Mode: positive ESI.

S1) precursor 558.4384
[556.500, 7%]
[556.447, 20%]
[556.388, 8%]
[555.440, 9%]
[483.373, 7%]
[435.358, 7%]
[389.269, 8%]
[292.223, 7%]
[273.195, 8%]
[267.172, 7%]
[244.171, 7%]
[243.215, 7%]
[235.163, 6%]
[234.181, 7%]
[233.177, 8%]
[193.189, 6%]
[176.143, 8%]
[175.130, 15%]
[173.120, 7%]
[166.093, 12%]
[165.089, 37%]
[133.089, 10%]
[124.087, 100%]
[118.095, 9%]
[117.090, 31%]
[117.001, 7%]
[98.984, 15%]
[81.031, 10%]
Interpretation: By mass alone: 124.087 C6H10N3+. No confident formula. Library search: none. tR 532 s.

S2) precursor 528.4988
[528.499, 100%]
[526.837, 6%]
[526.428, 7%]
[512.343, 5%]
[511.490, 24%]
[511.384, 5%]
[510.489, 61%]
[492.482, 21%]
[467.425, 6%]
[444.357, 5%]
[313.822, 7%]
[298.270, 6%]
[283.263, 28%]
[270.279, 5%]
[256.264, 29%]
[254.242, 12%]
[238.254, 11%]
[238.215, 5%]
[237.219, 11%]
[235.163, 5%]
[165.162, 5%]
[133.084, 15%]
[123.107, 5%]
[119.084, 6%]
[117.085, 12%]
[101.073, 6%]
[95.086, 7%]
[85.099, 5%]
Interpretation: The ion is C32H66NO4+. tR 533 s.

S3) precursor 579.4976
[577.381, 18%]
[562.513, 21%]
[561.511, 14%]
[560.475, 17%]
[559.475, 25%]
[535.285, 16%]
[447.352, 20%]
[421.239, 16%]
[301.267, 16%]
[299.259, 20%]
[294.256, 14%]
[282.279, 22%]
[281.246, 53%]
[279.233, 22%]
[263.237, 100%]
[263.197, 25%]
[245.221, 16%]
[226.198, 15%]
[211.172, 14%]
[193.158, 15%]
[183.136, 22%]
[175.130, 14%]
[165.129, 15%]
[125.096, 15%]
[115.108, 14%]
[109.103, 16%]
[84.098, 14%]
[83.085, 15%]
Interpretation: The ion is C36H67O5+. Some main peaks are unassigned, so the spectrum may be mixed. tR 534 s.

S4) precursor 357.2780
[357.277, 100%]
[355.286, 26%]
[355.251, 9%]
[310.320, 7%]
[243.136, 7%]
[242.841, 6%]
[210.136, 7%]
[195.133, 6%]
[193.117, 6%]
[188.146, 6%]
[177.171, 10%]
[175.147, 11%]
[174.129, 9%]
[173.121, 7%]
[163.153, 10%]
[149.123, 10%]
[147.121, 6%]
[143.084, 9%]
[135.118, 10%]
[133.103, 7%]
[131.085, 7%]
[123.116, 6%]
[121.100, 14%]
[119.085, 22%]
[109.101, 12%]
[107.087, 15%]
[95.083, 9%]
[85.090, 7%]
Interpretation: Ion formula probably C24H37O2+. tR 535 s.

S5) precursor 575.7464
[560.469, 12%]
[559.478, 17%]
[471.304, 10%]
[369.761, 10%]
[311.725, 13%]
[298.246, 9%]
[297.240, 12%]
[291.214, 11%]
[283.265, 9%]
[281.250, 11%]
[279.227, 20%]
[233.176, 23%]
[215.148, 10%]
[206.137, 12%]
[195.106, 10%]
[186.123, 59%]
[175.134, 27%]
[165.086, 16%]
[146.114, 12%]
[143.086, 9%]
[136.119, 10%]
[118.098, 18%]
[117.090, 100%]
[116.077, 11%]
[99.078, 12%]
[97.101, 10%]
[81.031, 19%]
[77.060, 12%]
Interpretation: By mass alone: 118.098 C4H12N3O+, 97.101 C7H13+, 77.060 C3H9O2+. No confident formula. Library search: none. tR 536 s.

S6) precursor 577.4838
[575.414, 21%]
[559.467, 11%]
[391.360, 7%]
[389.242, 7%]
[349.258, 14%]
[298.246, 20%]
[297.241, 100%] "C18H33O3+"
[293.253, 7%]
[280.237, 17%]
[279.230, 66%] "C18H31O2+"
[261.226, 16%]
[255.163, 8%]
[233.176, 17%]
[225.183, 7%]
[215.150, 11%]
[215.098, 7%]
[189.111, 12%] "C9H17O4+"
[186.123, 54%]
[175.131, 68%]
[157.121, 7%] "C9H17O2+"
[157.102, 9%]
[125.095, 9%] "C8H13O+"
[119.086, 17%]
[117.091, 91%] "C6H13O2+"
[99.080, 11%] "C6H11O+"
[98.985, 7%]
[97.101, 13%] "C7H13+"
[81.030, 23%]
Interpretation: Ion formula probably C36H65O5+. A better scan would help confirm this. Confidence 0.90. tR 538 s.

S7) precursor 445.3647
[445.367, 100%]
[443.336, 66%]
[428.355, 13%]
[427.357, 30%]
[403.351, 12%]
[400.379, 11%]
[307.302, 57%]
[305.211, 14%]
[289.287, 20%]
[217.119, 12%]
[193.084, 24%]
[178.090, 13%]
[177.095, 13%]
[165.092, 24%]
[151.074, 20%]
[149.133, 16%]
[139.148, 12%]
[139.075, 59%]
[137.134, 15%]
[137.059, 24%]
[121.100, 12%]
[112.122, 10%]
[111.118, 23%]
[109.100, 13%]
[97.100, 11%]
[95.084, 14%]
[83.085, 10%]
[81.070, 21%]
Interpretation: By mass alone: 149.133 C11H17+, 139.148 C10H19+, 83.085 C6H11+, 81.070 C6H9+. No confident formula. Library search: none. tR 539 s.

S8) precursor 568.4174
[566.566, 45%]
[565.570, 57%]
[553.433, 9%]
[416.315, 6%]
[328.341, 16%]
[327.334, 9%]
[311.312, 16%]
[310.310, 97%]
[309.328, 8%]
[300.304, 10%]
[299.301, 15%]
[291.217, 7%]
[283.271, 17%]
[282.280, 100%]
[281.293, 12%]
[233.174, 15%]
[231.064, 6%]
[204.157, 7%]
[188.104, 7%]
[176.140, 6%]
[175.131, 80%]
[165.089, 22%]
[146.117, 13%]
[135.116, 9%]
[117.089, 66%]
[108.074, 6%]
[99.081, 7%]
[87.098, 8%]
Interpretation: By mass alone: 146.117 C7H16NO2+, 135.116 C10H15+, 99.081 C6H11O+. No confident formula. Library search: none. tR 539 s.

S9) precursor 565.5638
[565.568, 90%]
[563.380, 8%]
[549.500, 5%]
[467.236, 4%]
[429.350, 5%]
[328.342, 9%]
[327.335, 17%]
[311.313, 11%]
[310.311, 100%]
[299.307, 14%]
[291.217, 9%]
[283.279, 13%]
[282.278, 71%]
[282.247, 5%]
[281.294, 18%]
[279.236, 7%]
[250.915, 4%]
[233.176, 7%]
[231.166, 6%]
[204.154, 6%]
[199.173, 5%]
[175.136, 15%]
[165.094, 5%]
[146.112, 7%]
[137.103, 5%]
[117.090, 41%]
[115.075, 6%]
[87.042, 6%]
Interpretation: Ion formula probably C36H73N2O2+. A better scan would help confirm this. tR 540 s.

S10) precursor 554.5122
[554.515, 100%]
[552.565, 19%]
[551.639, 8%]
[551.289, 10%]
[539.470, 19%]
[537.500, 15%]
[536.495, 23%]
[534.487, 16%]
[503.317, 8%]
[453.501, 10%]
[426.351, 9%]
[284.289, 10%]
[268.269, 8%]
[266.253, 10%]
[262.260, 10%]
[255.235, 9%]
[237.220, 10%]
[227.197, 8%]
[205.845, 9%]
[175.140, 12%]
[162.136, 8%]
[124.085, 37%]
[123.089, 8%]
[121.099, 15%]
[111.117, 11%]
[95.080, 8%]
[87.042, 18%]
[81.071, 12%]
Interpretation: The ion is C34H68NO4+. A better scan would help confirm this. tR 545 s.

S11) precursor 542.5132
[542.516, 100%] "precursor"
[540.527, 3%]
[540.452, 3%]
[526.511, 5%]
[525.504, 8%]
[524.503, 42%] "C33H66NO3+"
[523.467, 4%]
[522.479, 3%]
[507.500, 4%]
[506.495, 12%]
[488.476, 3%]
[312.289, 4%] "C19H38NO2+"
[271.283, 2%]
[270.278, 8%] "C17H36NO+"
[266.283, 3%] "C18H36N+"
[257.267, 5%]
[256.267, 3%]
[252.265, 5%]
[240.269, 5%] "C16H34N+"
[238.253, 5%] "C16H32N+"
[226.253, 3%] "C15H32N+"
[165.092, 3%]
[142.026, 4%]
[114.089, 2%]
[109.100, 2%]
[109.078, 2%]
[95.081, 3%]
[87.044, 3%] "C4H7O2+"
Interpretation: C33H68NO4+; most likely C33H67NO4 as [M+H]+. No structure assigned. Likely class: Sphingolipids. Confidence 0.91. tR 545 s.

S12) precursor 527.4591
[527.459, 33%] "precursor"
[525.289, 9%]
[524.601, 5%]
[524.480, 6%]
[510.430, 7%] "C34H56NO2+"
[490.312, 5%]
[467.855, 6%]
[460.122, 7%]
[407.385, 5%]
[348.368, 6%]
[330.157, 5%]
[311.296, 7%]
[284.277, 8%]
[283.261, 13%]
[242.113, 4%]
[226.065, 4%]
[183.180, 5%]
[177.103, 13%]
[165.092, 6%]
[160.075, 100%] "C10H10NO+"
[159.066, 4%]
[140.050, 4%]
[136.117, 5%]
[133.085, 5%]
[132.079, 6%]
[118.099, 6%]
[115.075, 5%] "C6H11O2+"
[81.030, 4%]
Interpretation: [M+H]+ of C34H58N2O2; a weak lead is N-lignoceroyl-5-hydroxytryptamide, CCCCCCCCCCCCCCCCCCCCCCCC(=O)NCCc1c[nH]c2ccc(O)cc12 or something close to it. Likely class: Indoles and derivatives. A better scan would help confirm this. Confidence 0.69. tR 545 s.
Ranked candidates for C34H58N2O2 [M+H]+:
  N-lignoceroyl-5-hydroxytryptamide, CCCCCCCCCCCCCCCCCCCCCCCC(=O)NCCc1c[nH]c2ccc(O)cc12, p=0.47
  something else, p=0.53

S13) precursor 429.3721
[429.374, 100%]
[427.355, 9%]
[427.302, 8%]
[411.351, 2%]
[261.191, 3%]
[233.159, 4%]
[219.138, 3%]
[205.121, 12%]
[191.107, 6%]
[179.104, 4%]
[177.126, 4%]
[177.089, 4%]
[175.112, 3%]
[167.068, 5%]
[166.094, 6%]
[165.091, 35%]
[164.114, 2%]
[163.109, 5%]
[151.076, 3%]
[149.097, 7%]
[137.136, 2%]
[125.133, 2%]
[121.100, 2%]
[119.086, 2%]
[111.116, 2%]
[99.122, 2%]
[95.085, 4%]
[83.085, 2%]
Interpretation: The ion is C29H49O2+. tR 546 s.

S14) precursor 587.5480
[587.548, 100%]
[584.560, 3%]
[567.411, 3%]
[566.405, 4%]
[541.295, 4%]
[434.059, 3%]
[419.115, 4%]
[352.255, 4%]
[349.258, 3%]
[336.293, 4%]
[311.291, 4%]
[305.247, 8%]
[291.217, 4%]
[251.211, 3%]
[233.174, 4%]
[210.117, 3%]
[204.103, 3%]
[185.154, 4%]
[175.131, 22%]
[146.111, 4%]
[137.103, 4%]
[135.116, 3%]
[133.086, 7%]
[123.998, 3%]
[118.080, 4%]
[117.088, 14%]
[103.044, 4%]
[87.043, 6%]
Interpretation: Ion formula probably C36H72N2NaO2+. Another ion of the same compound would help confirm this. tR 547 s.

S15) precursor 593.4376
[591.360, 17%]
[577.373, 9%]
[445.283, 12%]
[396.289, 11%]
[389.780, 12%]
[389.260, 19%]
[366.273, 13%]
[352.266, 12%]
[311.309, 8%]
[310.311, 45%] "C20H40NO+"
[293.699, 8%]
[291.225, 22%]
[273.187, 9%]
[262.197, 10%]
[245.238, 10%]
[244.167, 16%]
[233.173, 25%]
[215.147, 30%]
[191.129, 10%]
[186.125, 39%]
[175.133, 32%] "C9H19O3+"
[165.090, 64%] "C10H13O2+"
[157.101, 9%] "C12H13+"
[125.098, 10%]
[117.091, 100%] "C6H13O2+"
[115.074, 21%]
[87.044, 20%] "C4H7O2+"
[83.084, 8%]
Interpretation: Likely the lipid HexCer 24:1;O3 (C30H57NO9, [M+NH4]+). A better scan would help confirm this. Confidence 0.71. tR 549 s.

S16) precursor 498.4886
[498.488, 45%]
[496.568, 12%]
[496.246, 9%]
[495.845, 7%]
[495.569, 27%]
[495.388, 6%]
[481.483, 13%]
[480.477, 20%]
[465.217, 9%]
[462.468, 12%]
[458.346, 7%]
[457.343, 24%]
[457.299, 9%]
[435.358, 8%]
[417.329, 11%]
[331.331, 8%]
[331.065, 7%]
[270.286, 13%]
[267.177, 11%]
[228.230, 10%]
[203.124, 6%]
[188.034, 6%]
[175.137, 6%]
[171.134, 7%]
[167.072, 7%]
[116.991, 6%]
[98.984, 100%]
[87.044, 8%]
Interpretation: The ion is C31H64NO3+. A better scan would help confirm this. Some main peaks are unassigned, so the spectrum may be mixed. tR 551 s.

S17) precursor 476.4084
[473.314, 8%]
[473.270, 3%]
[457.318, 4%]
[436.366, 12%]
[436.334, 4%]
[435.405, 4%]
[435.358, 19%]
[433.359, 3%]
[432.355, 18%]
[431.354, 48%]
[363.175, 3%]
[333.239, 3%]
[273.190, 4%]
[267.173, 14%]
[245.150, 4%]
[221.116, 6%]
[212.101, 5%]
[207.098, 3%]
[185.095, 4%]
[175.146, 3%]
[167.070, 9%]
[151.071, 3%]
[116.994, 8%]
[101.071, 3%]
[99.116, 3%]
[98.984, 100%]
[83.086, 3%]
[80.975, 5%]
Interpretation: Ion formula probably C30H54NO3+. A better scan would help confirm this. Some main peaks are unassigned, so the spectrum may be mixed. tR 552 s.

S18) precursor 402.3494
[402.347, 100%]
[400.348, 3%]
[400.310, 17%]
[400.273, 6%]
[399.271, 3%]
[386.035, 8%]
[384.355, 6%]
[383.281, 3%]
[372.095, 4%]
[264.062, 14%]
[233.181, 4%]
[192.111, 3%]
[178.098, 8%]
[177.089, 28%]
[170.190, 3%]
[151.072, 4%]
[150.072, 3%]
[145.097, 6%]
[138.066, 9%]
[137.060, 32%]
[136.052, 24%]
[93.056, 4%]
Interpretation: By mass alone: 170.190 C11H24N+, 145.097 C6H13N2O2+. No confident formula. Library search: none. tR 552 s.

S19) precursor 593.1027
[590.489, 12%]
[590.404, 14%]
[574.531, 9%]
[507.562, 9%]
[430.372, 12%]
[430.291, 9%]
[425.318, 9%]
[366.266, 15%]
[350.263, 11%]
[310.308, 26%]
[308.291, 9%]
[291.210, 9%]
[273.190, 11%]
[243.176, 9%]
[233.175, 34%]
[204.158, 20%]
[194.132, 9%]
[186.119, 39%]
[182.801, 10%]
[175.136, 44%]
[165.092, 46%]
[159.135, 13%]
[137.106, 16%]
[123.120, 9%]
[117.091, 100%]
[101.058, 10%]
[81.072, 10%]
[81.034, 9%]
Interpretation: By mass alone: 137.106 C8H13N2+, 81.034 C5H5O+. No confident formula. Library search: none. tR 553 s.

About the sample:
Source: Homo sapiens
Acquired on: maXis impact HD
Sample: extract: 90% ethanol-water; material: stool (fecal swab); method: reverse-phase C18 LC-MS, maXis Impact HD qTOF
Study: American Gut Phase 1 - Metabolomics
